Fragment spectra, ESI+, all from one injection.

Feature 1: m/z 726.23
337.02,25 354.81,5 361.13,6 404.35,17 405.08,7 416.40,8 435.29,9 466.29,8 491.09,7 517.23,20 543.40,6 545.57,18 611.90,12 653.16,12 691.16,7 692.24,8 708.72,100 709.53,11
The ion is C32H40NO18+. Another ion of the same compound would help confirm this. Eluted at 17.8 min. Collision energy 35.

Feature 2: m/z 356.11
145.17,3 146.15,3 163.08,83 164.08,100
The ion is C16H19O9+. What was isolated is the M+1 isotope of that ion. Eluted at 17.8 min. Collision energy 35.

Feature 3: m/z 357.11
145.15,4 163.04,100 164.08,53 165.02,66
Tentative composition C16H19O9+. What was isolated is the M+2 isotope of that ion. The spectrum may be mixed. Eluted at 17.9 min. Collision energy 35.

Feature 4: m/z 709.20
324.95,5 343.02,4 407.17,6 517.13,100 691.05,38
Tentative composition C32H37O18+. Another ion of the same compound would help confirm this. Eluted at 17.9 min. Collision energy 35.

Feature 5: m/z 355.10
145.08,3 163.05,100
Likely Chlorogenic Acid, O=C(C=Cc1ccc(O)c(O)c1)OC1CC(O)(C(=O)O)CC(O)C1O or a close isomer (C16H18O9, [M+H]+). This scan alone may not settle the call. Eluted at 17.9 min. Collision energy 35.
Candidates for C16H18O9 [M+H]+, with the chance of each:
  0.43 Chlorogenic Acid, O=C(C=Cc1ccc(O)c(O)c1)OC1CC(O)(C(=O)O)CC(O)C1O
  0.10 Cryptochlorogenic acid, O=C(C=Cc1ccc(O)c(O)c1)OC1C(O)CC(O)(C(=O)O)CC1O
  0.08 1-Caffeoylquinic acid, O=C(C=Cc1ccc(O)c(O)c1)OC1(C(=O)O)CC(O)C(O)C(O)C1
  0.03 O=C(C=Cc1ccc(O)c(O)c1)OC1CC(O)C(C(=O)O)C(O)C1O
  0.03 O=C(C=Cc1ccc(O)c(O)c1)OC(=O)C1(O)CC(O)C(O)C(O)C1
  0.33 none of these

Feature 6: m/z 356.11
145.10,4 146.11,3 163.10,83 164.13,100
The ion is C16H19O9+. What was isolated is the M+1 isotope of that ion. Eluted at 17.9 min. Collision energy 35.

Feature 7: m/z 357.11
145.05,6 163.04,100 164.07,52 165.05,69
Tentative composition C16H19O9+. What was isolated is the M+2 isotope of that ion. The spectrum may be mixed. Eluted at 17.9 min. Collision energy 35.

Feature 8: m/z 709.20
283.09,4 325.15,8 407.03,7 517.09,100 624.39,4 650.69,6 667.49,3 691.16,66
Tentatively Chlorogenic Acid, O=C(C=Cc1ccc(O)c(O)c1)OC1CC(O)(C(=O)O)CC(O)C1O or a related isomer (C16H18O9, [2M+H]+). Another ion of the same compound would help confirm this. Eluted at 17.9 min. Collision energy 35.

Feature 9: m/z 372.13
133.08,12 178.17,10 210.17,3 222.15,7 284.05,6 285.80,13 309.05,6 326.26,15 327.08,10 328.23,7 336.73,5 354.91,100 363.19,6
The ion is C16H22NO9+. Another ion of the same compound would help confirm this. Eluted at 17.9 min. Collision energy 35.

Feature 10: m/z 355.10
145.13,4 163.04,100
Likely Chlorogenic Acid, O=C(C=Cc1ccc(O)c(O)c1)OC1CC(O)(C(=O)O)CC(O)C1O or a close isomer (C16H18O9, [M+H]+). Eluted at 17.9 min. Collision energy 35.
Candidates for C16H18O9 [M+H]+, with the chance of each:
  0.43 Chlorogenic Acid, O=C(C=Cc1ccc(O)c(O)c1)OC1CC(O)(C(=O)O)CC(O)C1O
  0.12 Cryptochlorogenic acid, O=C(C=Cc1ccc(O)c(O)c1)OC1C(O)CC(O)(C(=O)O)CC1O
  0.09 1-Caffeoylquinic acid, O=C(C=Cc1ccc(O)c(O)c1)OC1(C(=O)O)CC(O)C(O)C(O)C1
  0.04 O=C(C=Cc1ccc(O)c(O)c1)OC1CC(O)C(C(=O)O)C(O)C1O
  0.04 O=C(C=Cc1ccc(O)c(O)c1)OC(=O)C1(O)CC(O)C(O)C(O)C1
  0.28 none of these

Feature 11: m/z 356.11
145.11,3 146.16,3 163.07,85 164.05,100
The ion is C16H19O9+. What was isolated is the M+1 isotope of that ion. Eluted at 17.9 min. Collision energy 35.

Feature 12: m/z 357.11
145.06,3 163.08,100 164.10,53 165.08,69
Tentative composition C16H19O9+. What was isolated is the M+2 isotope of that ion. The spectrum may be mixed. Eluted at 17.9 min. Collision energy 35.

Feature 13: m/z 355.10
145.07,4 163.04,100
The ion is C16H19O9+. This scan alone may not settle the call. Eluted at 17.9 min. Collision energy 35.

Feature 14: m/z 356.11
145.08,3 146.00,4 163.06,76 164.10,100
The ion is C16H19O9+. What was isolated is the M+1 isotope of that ion. Eluted at 17.9 min. Collision energy 35.

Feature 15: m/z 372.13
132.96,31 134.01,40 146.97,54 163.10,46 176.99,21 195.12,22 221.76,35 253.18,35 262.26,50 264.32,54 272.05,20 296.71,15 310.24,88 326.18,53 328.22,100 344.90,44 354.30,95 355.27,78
The ion is C16H22NO9+. Another ion of the same compound would help confirm this. Eluted at 17.9 min. Collision energy 35.

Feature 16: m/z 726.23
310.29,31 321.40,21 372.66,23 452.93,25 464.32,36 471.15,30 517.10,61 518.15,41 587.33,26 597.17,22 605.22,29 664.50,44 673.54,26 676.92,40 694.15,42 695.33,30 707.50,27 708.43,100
Tentative composition C32H40NO18+. Another ion of the same compound would help confirm this. Eluted at 17.9 min. Collision energy 35.

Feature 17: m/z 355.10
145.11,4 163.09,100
The ion is C16H19O9+. This scan alone may not settle the call. Eluted at 18.0 min. Collision energy 35.

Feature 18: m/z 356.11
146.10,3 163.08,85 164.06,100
Likely Chlorogenic Acid, O=C(C=Cc1ccc(O)c(O)c1)OC1CC(O)(C(=O)O)CC(O)C1O or a close isomer (C16H18O9, [M+H]+). What was isolated is the M+1 isotope of that ion. Eluted at 18.0 min. Collision energy 35.

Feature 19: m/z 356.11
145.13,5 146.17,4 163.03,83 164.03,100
Likely Chlorogenic Acid, O=C(C=Cc1ccc(O)c(O)c1)OC1CC(O)(C(=O)O)CC(O)C1O or a close isomer (C16H18O9, [M+H]+). What was isolated is the M+1 isotope of that ion. Eluted at 18.0 min. Collision energy 35.

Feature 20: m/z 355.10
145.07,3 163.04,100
The ion is C16H19O9+. This scan alone may not settle the call. Eluted at 18.0 min. Collision energy 35.

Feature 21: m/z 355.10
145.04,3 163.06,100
The ion is C16H19O9+. This scan alone may not settle the call. Eluted at 18.0 min. Collision energy 35.

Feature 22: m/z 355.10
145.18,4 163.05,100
The ion is C16H19O9+. This scan alone may not settle the call. Eluted at 18.1 min. Collision energy 35.

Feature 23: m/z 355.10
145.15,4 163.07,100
The ion is C16H19O9+. This scan alone may not settle the call. Eluted at 18.1 min. Collision energy 35.

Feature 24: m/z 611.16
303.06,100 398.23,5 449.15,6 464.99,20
Tentative composition C27H31O16+. This scan alone may not settle the call. Eluted at 20.2 min. Collision energy 35.

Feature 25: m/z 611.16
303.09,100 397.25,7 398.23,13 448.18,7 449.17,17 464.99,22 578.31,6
Tentative composition C27H31O16+. This scan alone may not settle the call. Eluted at 20.2 min. Collision energy 35.

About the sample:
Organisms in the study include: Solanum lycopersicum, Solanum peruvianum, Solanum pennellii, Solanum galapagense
Instrument: LTQ-FT (Thermo Fisher Scientific)
Sample: organism: Solanum pennellii; tissue: fruit; cultivar: LA0716
Data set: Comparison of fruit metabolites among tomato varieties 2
